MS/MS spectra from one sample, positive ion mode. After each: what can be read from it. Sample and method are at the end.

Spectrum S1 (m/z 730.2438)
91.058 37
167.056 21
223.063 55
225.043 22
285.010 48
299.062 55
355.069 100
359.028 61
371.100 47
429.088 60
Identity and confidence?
Likely siloxane background ion. It comes off at 8.6 min.

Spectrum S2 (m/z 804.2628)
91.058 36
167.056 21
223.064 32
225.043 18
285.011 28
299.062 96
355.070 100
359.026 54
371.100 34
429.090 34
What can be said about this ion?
Likely siloxane background ion. It comes off at 9.0 min.

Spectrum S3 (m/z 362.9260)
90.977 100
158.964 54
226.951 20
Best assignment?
Likely inorganic or metal-containing ion. It comes off at 9.0 min.

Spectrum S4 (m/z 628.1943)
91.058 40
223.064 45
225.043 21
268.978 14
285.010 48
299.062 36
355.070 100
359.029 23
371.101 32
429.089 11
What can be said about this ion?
Likely siloxane background ion. It comes off at 8.3 min.

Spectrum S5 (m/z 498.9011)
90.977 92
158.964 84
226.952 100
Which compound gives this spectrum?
Likely salt cluster ion: C7H3O10F6Na6+. It comes off at 8.6 min.

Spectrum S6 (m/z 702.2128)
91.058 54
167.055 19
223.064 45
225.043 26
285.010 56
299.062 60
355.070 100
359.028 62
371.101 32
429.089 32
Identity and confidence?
Likely siloxane background ion. It comes off at 8.6 min.

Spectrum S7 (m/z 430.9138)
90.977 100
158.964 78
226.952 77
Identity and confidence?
Likely salt cluster ion: C6H6O12Na7+. It comes off at 8.9 min.

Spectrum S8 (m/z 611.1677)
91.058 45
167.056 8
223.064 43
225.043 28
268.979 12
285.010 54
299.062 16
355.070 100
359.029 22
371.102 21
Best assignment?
Likely siloxane background ion. It comes off at 8.3 min.

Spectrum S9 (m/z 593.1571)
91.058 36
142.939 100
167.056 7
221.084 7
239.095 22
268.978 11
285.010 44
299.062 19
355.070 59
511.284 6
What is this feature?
Likely siloxane background ion. It comes off at 8.3 min.

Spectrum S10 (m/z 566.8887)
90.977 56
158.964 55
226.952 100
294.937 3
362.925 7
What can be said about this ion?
Likely inorganic or metal-containing ion. It comes off at 8.9 min.

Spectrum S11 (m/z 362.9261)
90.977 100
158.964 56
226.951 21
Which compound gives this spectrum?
Likely inorganic or metal-containing ion. It comes off at 8.9 min.

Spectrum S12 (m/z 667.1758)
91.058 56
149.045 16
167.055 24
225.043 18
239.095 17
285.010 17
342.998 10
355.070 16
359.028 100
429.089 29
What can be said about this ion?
Likely siloxane background ion. It comes off at 8.6 min.

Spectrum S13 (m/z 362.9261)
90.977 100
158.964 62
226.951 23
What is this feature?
Likely inorganic or metal-containing ion. It comes off at 8.5 min.

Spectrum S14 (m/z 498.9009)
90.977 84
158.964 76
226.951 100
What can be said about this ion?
Likely salt cluster ion: C7H3O10F6Na6+. It comes off at 8.8 min.

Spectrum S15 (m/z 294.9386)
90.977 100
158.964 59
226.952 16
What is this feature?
Likely inorganic or metal-containing ion. It comes off at 8.7 min.

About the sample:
Mass spectrometer: Q Exactive
This injection: run type: blank; method: C18 reverse phase, ESI positive, Q Exactive, microflow
Study: 09182020 Mouse diet study microflow
Keywords: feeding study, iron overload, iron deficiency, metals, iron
